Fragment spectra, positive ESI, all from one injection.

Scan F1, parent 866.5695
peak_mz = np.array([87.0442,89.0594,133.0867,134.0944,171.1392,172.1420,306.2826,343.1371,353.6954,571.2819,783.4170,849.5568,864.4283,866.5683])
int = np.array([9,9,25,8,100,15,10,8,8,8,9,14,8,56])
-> Tentative composition C40H84NO18+. A better scan would help confirm this. Retention 5.1 min.

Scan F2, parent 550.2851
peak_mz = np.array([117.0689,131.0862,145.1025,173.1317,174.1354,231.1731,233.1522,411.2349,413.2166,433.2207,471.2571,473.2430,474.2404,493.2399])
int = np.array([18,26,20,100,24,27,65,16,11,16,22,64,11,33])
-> Tentative composition C25H44NO12+. A better scan would help confirm this. Retention 5.1 min.

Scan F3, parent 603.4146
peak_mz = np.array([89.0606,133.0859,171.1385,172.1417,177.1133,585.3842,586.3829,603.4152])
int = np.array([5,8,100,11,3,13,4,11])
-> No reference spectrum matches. No confident formula. Fragments with one fitting formula: 171.1385 C10H19O2+. Retention 5.0 min.

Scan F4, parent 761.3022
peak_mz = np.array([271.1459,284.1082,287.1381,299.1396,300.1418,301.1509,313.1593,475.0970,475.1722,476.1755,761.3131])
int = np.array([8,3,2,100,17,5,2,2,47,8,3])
ion = ["","","","C17H19N2O3+","","C12H21N4O5+","","","C23H27N2O9+","",""]
-> [M+H]+ of C39H44N4O12; a weak lead is Bilirubin glucuronide, C=CC1=C(C)C(=Cc2[nH]c(Cc3[nH]c(C=C4NC(=O)C(C)=C4C=C)c(C)c3CCC(=O)O)c(CCC(=O)OC3OC(C(=O)O)C(O)C(O)C3O)c2C)NC1=O or something close to it. Likely class: Tetrapyrroles and derivatives. Retention 4.9 min.
Possible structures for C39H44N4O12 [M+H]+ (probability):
Bilirubin glucuronide, C=CC1=C(C)C(=Cc2[nH]c(Cc3[nH]c(C=C4NC(=O)C(C)=C4C=C)c(C)c3CCC(=O)O)c(CCC(=O)OC3OC(C(=O)O)C(O)C(O)C3O)c2C)NC1=O 0.23
mono(glucosyluronic acid)bilirubin, C=CC1=C(C)C(=Cc2[nH]c(Cc3[nH]c(C=C4NC(=O)C(C)=C4C=C)c(C)c3CCC(=O)OC3OC(C(=O)O)C(O)C(O)C3O)c(CCC(=O)O)c2C)NC1=O 0.21
C=CC1=C(C)C(=Cc2[nH]c(Cc3[nH]c(C=C4NC(=O)C(C)=C4C=C)c(C)c3CCC(=O)O)c(CCC(=O)OC3C(O)C(O)OC(C(=O)O)C3O)c2C)NC1=O 0.03
C=CC1=C(C)C(=Cc2[nH]c(Cc3[nH]c(C=C4NC(=O)C(C)=C4C=C)c(C)c3CCC(=O)O)c(CCC(=O)OC3C(O)OC(C(=O)O)C(O)C3O)c2C)NC1=O 0.03
none of these 0.50

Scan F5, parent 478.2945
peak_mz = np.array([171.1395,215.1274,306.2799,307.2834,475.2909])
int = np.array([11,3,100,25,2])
ion = ["","","C20H36NO+","",""]
-> Tentative composition C23H45NO7P+. Retention 5.1 min.
Possible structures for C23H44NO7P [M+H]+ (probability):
GP-NAE 18:2, CCCCCC=CCC=CCCCCCCCC(=O)NCCOP(=O)(O)OCC(O)CO 0.21
CCCCCC=CCC=CCCCCCCCC(=O)C(CN)OP(=O)(O)OCC(O)CO 0.04
none of these 0.75

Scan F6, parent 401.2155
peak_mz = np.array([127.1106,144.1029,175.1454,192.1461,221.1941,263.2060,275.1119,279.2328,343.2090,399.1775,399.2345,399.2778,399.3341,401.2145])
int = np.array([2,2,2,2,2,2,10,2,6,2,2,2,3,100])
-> Tentative composition C18H34NaO8+. A better scan would help confirm this. Retention 4.9 min.

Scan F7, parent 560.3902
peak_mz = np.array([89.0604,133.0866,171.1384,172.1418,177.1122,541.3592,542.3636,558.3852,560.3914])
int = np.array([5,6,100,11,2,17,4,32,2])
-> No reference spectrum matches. No confident formula. Fragments with one fitting formula: 171.1384 C10H19O2+, 89.0604 C4H9O2+. Retention 5.0 min.

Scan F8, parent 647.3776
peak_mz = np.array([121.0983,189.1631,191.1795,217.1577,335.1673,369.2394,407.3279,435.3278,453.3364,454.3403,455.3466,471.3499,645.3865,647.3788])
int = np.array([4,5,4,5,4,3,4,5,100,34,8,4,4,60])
ion = ["","C14H21+","","","","","","","C30H45O3+","","","","","C36H55O10+ precursor"]
-> [M+H]+ of C36H54O10; a weak lead is CC1(C(=O)O)CCC2(C)CCC3(C)C(=CC(=O)C4C5(C)CCC(OC6OC(C(=O)O)C(O)C(O)C6O)C(C)(C)C5CCC43C)C2C1 or something close to it. Retention 5.1 min.
Possible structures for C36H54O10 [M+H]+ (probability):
CC1(C(=O)O)CCC2(C)CCC3(C)C(=CC(=O)C4C5(C)CCC(OC6OC(C(=O)O)C(O)C(O)C6O)C(C)(C)C5CCC43C)C2C1 0.11
CC1(C)CCC2(C(=O)O)CCC3(C)C(=CCC4C5(C)CCC(OC6OC7C(O)C(=O)OC7C6O)C(C)(CO)C5CCC43C)C2C1O 0.03
none of these 0.86

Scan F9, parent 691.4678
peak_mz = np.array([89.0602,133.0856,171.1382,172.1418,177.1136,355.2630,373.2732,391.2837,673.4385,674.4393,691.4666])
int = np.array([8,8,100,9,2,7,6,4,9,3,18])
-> Tentatively CCCCCCCC(=O)OCCOCCOCCOCCOCCOCCOCCOCCOCCOCCOCCOCCO (C32H64O14, [M+NH4]+). The selected precursor is its M+1 isotope peak. Retention 5.0 min.

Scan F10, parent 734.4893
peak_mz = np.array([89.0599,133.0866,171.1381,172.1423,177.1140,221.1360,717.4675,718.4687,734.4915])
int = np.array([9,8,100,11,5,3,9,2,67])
ion = ["C4H9O2+ from *CCOCCO","","C10H19O2+ from *CCOC(=O)CCCCCCC","","","","","","C34H72NO15+ precursor"]
-> Likely CCCCCCCC(=O)OCCOCCOCCOCCOCCOCCOCCOCCOCCOCCOCCOCCOCCO (C34H68O15, [M+NH4]+). Likely class: Fatty Acyls. Retention 5.1 min.
Possible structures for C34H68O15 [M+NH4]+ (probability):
CCCCCCCC(=O)OCCOCCOCCOCCOCCOCCOCCOCCOCCOCCOCCOCCOCCO 0.74
CCCCC(CC)C(=O)OCCOCCOCCOCCOCCOCCOCCOCCOCCOCCOCCOCCOCCO 0.04
none of these 0.22

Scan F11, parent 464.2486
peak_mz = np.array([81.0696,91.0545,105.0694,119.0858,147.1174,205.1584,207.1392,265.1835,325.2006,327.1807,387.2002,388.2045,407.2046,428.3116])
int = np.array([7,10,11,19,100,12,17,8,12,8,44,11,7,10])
ion = ["C6H9+","C7H7+","C8H9+","C9H11+","C11H15+","C14H21O+","","","C18H29O5+","C17H27O6+","C19H31O8+ loss of C2H7NO2","","",""]
-> Tentative composition C21H38NO10+. Retention 4.9 min.

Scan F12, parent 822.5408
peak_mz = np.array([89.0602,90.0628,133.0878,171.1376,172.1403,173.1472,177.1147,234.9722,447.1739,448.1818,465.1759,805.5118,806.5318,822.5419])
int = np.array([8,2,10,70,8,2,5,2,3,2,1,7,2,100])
ion = ["C4H9O2+ from *CCOCCO","","","C10H19O2+ from *CCOC(=O)CCCCCCC","","","","","","","","","","C38H80NO17+ precursor"]
-> Likely CCCCCCCC(=O)OCCOCCOCCOCCOCCOCCOCCOCCOCCOCCOCCOCCOCCOCCOCCO (C38H76O17, [M+NH4]+). Likely class: Fatty Acyls. Retention 5.1 min.
Possible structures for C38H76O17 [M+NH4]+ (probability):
CCCCCCCC(=O)OCCOCCOCCOCCOCCOCCOCCOCCOCCOCCOCCOCCOCCOCCOCCO 0.71
CCCCC(CC)C(=O)OCCOCCOCCOCCOCCOCCOCCOCCOCCOCCOCCOCCOCCOCCOCCO 0.04
none of these 0.25

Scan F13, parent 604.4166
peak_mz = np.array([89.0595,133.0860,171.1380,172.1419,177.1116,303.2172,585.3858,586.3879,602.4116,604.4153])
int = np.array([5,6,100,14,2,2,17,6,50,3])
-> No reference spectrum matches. No confident formula. Fragments with one fitting formula: 171.1380 C10H19O2+. Retention 5.0 min.

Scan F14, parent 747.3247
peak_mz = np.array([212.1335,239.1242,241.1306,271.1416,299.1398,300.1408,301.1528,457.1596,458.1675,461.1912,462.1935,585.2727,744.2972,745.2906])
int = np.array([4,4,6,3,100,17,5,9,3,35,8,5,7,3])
ion = ["","","C10H17N4O3+","","C17H19N2O3+","","","C23H25N2O8+","","C23H29N2O8+","","","",""]
-> [M+H]+ of C39H46N4O11; a weak lead is C=CC1=C(C)C(=Cc2[nH]c(Cc3[nH]c(C=C4NC(=O)C(C)=C4C=C)c(C)c3CCC(=O)OCC3OC(O)C(O)C(O)C3O)c(CCC(=O)O)c2C)NC1=O or something close to it. Retention 4.9 min.
Possible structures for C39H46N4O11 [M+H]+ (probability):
C=CC1=C(C)C(=Cc2[nH]c(Cc3[nH]c(C=C4NC(=O)C(C)=C4C=C)c(C)c3CCC(=O)OCC3OC(O)C(O)C(O)C3O)c(CCC(=O)O)c2C)NC1=O 0.08
C=CC1=C(C)C(=Cc2[nH]c(Cc3[nH]c(C=C4NC(=O)C(C)=C4C=C)c(C)c3CCC(=O)O)c(CCC(=O)OC3OC(CO)C(O)C(O)C3O)c2C)NC1=O 0.08
C=CC1=C(C)C(=Cc2[nH]c(Cc3[nH]c(C=C4NC(=O)C(C)=C4C=C)c(C)c3CCC(=O)O)c(CCC(=O)OC3C(O)OC(CO)C(O)C3O)c2C)NC1=O (in silico) 0.03
none of these 0.81

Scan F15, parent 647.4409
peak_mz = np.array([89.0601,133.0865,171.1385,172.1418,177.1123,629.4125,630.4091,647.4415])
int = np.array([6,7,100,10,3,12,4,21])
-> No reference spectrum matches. Tentative formulas, best first: C40H59N2O5+ (62% of fragment height). Fragments with one fitting formula: 171.1385 C10H19O2+, 89.0601 C4H9O2+. Retention 5.0 min.

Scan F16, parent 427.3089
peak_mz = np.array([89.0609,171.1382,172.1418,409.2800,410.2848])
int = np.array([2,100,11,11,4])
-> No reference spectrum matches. Tentative formulas, best first: C22H43N4O2S+ (61% of fragment height). Fragments with one fitting formula: 171.1382 C10H19O2+. Retention 4.9 min.

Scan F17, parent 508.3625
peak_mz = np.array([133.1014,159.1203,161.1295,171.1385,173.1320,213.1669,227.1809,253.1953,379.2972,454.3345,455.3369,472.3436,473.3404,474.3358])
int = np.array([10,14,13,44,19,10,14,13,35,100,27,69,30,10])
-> Tentative composition C29H50NO6+. A better scan would help confirm this. Retention 5.0 min.

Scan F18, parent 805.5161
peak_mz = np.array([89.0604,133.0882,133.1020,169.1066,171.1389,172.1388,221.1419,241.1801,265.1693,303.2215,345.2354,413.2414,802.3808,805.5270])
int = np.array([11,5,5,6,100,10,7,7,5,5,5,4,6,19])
ion = ["C4H9O2+","","","","C10H19O2+","","","C14H25O3+","","","","","",""]
-> Tentative composition C38H77O17+. Retention 5.1 min.
Possible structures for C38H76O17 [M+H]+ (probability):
CCCCC(CC)C(=O)OCCOCCOCCOCCOCCOCCOCCOCCOCCOCCOCCOCCOCCOCCOCCO 0.14
CCCCCCCC(=O)OCCOCCOCCOCCOCCOCCOCCOCCOCCOCCOCCOCCOCCOCCOCCO 0.07
none of these 0.79

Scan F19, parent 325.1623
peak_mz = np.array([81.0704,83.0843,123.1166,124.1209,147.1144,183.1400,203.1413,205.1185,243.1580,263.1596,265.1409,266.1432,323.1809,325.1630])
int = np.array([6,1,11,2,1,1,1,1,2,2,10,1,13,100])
ion = ["C6H9+","","C9H15+","","","","C12H20NaO+","","","","C13H22NaO4+ loss of C2H4O2","","","C15H26NaO6+ precursor"]
-> Likely formula C15H26O6 ([M+Na]+, ion C15H26NaO6+). Retention 5.0 min.
Possible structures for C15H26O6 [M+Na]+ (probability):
2,2-bis(acetyloxymethyl)heptyl acetate, CCCCCC(COC(C)=O)(COC(C)=O)COC(C)=O 0.08
(3,6-diacetyloxy-2,4-dimethylheptyl) acetate, CC(=O)OCC(C)C(OC(C)=O)C(C)CC(C)OC(C)=O 0.08
none of these 0.84

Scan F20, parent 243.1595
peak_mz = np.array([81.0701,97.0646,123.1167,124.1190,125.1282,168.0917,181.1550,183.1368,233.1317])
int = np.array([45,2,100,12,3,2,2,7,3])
ion = ["C6H9+","","C9H15+","","","","","",""]
-> Likely formula C13H22O4 ([M+H]+, ion C13H23O4+). A better scan would help confirm this. Retention 5.0 min.

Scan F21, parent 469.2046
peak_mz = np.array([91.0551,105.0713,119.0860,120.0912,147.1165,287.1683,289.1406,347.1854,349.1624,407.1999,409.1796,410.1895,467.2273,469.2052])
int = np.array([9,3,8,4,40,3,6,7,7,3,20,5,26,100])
ion = ["C7H7+","","C9H11+","","C11H15+","","C15H22NaO4+","C20H27O5+","C17H26NaO6+","","","","","C21H34NaO10+ precursor"]
-> Tentative composition C21H34NaO10+. A better scan would help confirm this. Retention 4.9 min.

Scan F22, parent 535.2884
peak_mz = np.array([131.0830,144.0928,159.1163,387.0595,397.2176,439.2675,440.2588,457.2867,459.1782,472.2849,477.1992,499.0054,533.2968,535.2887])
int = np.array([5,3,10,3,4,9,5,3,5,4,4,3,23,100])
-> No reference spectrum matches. No confident formula. Retention 5.0 min.

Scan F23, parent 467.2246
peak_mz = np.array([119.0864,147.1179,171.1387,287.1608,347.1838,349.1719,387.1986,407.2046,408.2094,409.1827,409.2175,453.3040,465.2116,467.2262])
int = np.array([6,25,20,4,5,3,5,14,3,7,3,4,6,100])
ion = ["C9H11+","","C10H19O2+","","C18H28NaO5+","","C17H32NaO8+ loss of C5H4O","C20H32NaO7+ loss of C2H4O2","","C19H30NaO8+ loss of C3H6O","","","","C22H36NaO9+ precursor"]
-> Tentative composition C22H36NaO9+. A better scan would help confirm this. Retention 4.9 min.

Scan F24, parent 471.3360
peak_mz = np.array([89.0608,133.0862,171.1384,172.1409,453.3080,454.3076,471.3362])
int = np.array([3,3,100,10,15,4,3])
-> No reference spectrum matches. Tentative formulas, best first: C24H47N4O3S+ (48% of fragment height). Fragments with one fitting formula: 171.1384 C10H19O2+. Retention 4.9 min.

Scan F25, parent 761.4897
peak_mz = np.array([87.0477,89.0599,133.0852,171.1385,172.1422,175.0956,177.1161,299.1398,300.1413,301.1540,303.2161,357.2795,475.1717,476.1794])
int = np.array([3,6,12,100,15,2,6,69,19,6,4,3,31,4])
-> Tentative composition C36H73O16+. Retention 5.1 min.

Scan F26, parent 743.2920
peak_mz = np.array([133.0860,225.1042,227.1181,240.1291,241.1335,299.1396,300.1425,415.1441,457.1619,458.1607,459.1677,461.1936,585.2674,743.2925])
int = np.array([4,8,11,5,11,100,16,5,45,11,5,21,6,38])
ion = ["","","C14H15N2O+","","C15H17N2O+","C17H19N2O3+","","C28H19N2O2+","C23H25N2O8+","C27H24NO6+","","C23H29N2O8+","","C39H43N4O11+ precursor"]
-> Tentative composition C39H43N4O11+. Retention 4.9 min.

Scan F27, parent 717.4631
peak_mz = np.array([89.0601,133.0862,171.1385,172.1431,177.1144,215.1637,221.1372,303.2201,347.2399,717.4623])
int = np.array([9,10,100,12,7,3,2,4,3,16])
ion = ["C4H9O2+","","C10H19O2+","","","","","","","C34H69O15+ precursor"]
-> Tentative composition C34H69O15+. A better scan would help confirm this. Retention 5.0 min.
Possible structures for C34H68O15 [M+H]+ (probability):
CCCCC(CC)C(=O)OCCOCCOCCOCCOCCOCCOCCOCCOCCOCCOCCOCCOCCO 0.10
CCCCCCCC(=O)OCCOCCOCCOCCOCCOCCOCCOCCOCCOCCOCCOCCOCCO 0.09
none of these 0.81

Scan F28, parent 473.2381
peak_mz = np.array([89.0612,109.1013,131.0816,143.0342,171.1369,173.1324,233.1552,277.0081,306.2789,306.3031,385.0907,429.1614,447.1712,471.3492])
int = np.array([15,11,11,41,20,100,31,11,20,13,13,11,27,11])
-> Tentative composition C23H37O10+. Retention 5.1 min.

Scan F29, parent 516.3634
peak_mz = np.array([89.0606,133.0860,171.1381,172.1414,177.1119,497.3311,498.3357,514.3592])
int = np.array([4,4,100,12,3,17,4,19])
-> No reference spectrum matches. Tentative formulas, best first: C26H50N3O7+ (50% of fragment height). Fragments with one fitting formula: 171.1381 C10H19O2+. Retention 5.0 min.

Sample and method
Organism: Homo sapiens
MS platform: maXis impact HD
Preparation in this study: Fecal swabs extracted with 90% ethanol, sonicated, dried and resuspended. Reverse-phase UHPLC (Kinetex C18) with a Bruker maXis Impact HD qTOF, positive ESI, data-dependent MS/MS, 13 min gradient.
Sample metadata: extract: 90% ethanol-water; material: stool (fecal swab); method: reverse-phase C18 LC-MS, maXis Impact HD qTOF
Dataset: American Gut Phase 1 - Metabolomics
